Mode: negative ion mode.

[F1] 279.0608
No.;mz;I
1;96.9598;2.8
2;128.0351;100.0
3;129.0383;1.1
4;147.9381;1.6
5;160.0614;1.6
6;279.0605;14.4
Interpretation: Small ions: 128.0351 C5H6NO3-. Formula candidates: C12H11N2O6- (74% of fragment height). Collision energy 20.

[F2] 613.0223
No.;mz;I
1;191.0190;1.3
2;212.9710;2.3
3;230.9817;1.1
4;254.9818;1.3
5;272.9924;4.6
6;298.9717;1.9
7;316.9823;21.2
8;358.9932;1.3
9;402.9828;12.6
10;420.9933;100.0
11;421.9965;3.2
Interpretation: Reads as inorganic or metal-containing ion. This scan alone may not settle the call. Collision energy 20.

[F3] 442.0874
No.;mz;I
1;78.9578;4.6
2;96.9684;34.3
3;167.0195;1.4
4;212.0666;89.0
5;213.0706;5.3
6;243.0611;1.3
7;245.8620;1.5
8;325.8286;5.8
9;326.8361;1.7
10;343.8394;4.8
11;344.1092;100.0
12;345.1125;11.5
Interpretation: Neutral losses: H3PO4 to 344.1092. Formula candidates: C13H21N3O12P- (83% of fragment height). Collision energy 25.

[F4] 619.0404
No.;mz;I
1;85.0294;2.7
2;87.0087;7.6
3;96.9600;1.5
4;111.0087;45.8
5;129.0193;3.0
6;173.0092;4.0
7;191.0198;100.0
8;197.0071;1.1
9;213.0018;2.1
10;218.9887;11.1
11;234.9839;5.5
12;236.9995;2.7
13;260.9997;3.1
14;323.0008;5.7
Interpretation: Small ions: 111.0087 C5H3O3-, 87.0087 C3H3O3-. Collision energy 40.

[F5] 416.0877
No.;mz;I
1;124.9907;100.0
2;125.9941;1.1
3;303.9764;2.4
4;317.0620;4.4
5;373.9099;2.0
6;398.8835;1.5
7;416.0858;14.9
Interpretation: Formula candidates: C15H19N3O9P- (85% of fragment height). Collision energy 10.

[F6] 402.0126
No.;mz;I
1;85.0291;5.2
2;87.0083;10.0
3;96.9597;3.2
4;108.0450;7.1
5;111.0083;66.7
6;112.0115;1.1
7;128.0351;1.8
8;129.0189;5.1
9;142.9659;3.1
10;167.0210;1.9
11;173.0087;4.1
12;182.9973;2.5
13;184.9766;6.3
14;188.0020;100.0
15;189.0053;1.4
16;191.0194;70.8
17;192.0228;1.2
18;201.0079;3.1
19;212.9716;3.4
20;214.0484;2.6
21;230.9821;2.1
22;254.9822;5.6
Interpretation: Small ions: 111.0083 C5H3O3-, 87.0083 C3H3O3-, 85.0291 C4H5O2-. Formula candidates: C9H14N3O11P2- (97% of fragment height). Collision energy 30.

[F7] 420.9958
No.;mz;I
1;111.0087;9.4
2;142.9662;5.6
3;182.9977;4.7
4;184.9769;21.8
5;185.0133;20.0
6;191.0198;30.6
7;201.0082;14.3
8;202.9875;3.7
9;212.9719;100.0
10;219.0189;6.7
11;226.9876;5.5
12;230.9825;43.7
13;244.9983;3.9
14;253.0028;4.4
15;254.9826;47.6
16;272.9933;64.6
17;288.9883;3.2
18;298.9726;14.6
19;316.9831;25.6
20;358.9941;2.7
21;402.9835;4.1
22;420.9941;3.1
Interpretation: Reads as inorganic or metal-containing ion. This scan alone may not settle the call. Collision energy 25.

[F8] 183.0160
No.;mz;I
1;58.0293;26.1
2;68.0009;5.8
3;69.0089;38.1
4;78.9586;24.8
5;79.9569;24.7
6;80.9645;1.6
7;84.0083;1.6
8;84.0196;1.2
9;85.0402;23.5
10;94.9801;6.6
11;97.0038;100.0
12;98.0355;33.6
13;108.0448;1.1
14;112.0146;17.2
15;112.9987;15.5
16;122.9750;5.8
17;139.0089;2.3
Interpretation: C5H3N4O4-; most likely C5H4N4O4 as [M-H]-. No structure assigned. Collision energy 50.
Possible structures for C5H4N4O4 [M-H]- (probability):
- 5-Hydroxyisourate, O=C1N=C(O)C2(O)NC(O)=NC2=N1 0.39
- 1,3,6,8-Tetraazaspiro[4.4]nonane-2,4,7,9-tetrone, O=C1NC(=O)C2(N1)NC(=O)NC2=O 0.22
- 7-hydroxy-3,9-dihydropurine-2,6,8-trione, O=c1[nH]c(=O)c2c([nH]1)[nH]c(=O)n2O 0.11
- 1-hydroxy-7,9-dihydro-3H-purine-2,6,8-trione, O=c1[nH]c2[nH]c(=O)n(O)c(=O)c2[nH]1 0.06
- not listed 0.22
Peaks:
- 69.0089 C2HN2O-
- 97.0038 C3HN2O2-
- 112.0146 C3H2N3O2-
- 112.9987 C3HN2O3-

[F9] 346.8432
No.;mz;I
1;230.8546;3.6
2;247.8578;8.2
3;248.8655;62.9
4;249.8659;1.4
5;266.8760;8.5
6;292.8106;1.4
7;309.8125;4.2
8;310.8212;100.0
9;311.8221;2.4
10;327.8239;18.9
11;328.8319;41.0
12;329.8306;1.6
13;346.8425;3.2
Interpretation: Reads as inorganic or metal-containing ion. Collision energy 20.

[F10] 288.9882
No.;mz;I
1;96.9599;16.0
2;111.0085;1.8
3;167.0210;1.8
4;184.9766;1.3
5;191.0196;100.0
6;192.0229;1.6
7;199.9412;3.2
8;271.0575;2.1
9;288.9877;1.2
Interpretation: C6H9O11S-; most likely C6H10O11S as [M-H]-. No structure assigned. Collision energy 10.
Possible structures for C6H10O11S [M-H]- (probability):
- O=C(O)C(O)C(O)C(OS(=O)(=O)O)C(O)C(=O)O (in silico) 0.11
- 3,4,5,6-tetrahydroxy-2-sulfooxyoxane-2-carboxylic acid, O=C(O)C1(OS(=O)(=O)O)OC(O)C(O)C(O)C1O 0.05
- not listed 0.84
Peaks:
- 96.9599 HO4S-
- 191.0196 C6H7O7-
- 288.9877 C6H9O11S- precursor

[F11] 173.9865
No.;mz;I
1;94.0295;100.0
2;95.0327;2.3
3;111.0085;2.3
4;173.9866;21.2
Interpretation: C5H4NO4S-; most likely C5H5NO4S as [M-H]-. No structure assigned. Collision energy 25.
Peaks:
- 94.0295 C5H4NO-
- 173.9866 C5H4NO4S- precursor

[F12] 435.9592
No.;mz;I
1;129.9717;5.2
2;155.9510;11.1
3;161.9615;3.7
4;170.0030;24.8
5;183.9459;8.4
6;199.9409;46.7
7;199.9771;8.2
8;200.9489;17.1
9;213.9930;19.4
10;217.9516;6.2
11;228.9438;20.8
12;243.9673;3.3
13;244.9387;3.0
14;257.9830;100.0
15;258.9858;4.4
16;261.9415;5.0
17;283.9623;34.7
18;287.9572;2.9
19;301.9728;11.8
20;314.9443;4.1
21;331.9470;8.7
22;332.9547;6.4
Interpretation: Reads as inorganic or metal-containing ion. Collision energy 20.

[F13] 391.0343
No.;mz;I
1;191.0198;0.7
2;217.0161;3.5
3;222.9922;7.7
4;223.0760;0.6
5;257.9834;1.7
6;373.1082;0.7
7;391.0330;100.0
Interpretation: Formula candidates: C17H12ClN2O7- (90% of fragment height). Collision energy 15.

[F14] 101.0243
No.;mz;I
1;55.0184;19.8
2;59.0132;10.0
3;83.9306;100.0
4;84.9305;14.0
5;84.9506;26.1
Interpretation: Best ion formula, uncertain: C4H5O3-. Collision energy 50.

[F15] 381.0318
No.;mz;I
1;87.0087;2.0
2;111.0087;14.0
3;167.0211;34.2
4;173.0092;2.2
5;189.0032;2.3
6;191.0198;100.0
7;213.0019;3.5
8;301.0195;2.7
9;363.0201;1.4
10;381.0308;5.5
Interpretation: Small ions: 111.0087 C5H3O3-. Formula candidates: C11H8F3N4O8- (100% of fragment height). Collision energy 20.

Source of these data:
Source given for the study: Homo sapiens
Title: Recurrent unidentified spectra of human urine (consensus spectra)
